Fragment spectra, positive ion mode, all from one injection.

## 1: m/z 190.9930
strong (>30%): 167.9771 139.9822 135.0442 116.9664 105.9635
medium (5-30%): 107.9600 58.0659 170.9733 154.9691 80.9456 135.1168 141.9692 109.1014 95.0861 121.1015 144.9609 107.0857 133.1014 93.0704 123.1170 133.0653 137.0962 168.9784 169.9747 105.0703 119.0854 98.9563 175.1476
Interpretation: Reads as inorganic or metal-containing ion. Confidence 0.80. Eluted at 7.8 min.

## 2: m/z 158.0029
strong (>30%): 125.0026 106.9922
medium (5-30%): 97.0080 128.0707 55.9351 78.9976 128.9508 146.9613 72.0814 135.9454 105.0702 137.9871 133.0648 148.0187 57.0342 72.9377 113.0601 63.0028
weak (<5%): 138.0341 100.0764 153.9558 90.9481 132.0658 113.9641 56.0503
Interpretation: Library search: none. No confident formula. Eluted at 7.8 min.

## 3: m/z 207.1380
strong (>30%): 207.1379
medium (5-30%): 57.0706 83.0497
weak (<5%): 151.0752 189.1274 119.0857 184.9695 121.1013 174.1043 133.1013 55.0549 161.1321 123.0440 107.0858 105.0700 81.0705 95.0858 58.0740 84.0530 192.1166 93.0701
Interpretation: C13H19O2+; most likely C13H18O2 as [M+H]+. No structure assigned. Confidence 0.83. Eluted at 7.8 min.
Possible structures for C13H18O2 [M+H]+ (probability): 6,6-dimethyl-2-propan-2-yl-5,7-dihydro-1-benzofuran-4-one, CC(C)c1cc2c(o1)CC(C)(C)CC2=O (4%) | 2-ethyl-3,6,6-trimethyl-5,7-dihydro-1-benzofuran-4-one, CCc1oc2c(c1C)C(=O)CC(C)(C)C2 (4%) | 2,3,7,7-tetramethyl-6,8-dihydro-2H-chromen-5-one, CC1=CC2=C(CC(C)(C)CC2=O)OC1C (3%) | something else (89%)
Peak formulas, by exact mass: 55.0549: C4H7+ | 57.0706: C4H9+ | 81.0705: C6H9+ | 83.0497: C5H7O+ | 93.0701: C7H9+ | 95.0858: C7H11+ | 105.0700: C8H9+ | 107.0858: C8H11+ | 119.0857: C9H11+ (C4H8O2 lost) | 121.1013: C9H13+ (C4H6O2 lost) | 123.0440: C7H7O2+ (C6H12 lost) | 133.1013: C10H13+ (C3H6O2 lost) | 151.0752: C9H11O2+ (C4H8 lost) | 161.1321: C12H17+ (CH2O2 lost) | 189.1274: C13H17O+ (H2O lost) | 207.1379: C13H19O2+ (precursor)

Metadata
Source given for the study: environmental samples
Mass spectrometer: Q Exactive HF
Preparation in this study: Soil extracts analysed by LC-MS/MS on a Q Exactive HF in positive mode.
Method: positive mode LC-MS/MS, Q Exactive HF
Material: forest soil
Setting: forest
Project: Tuebingen Forest Soil Meta-Metabolome
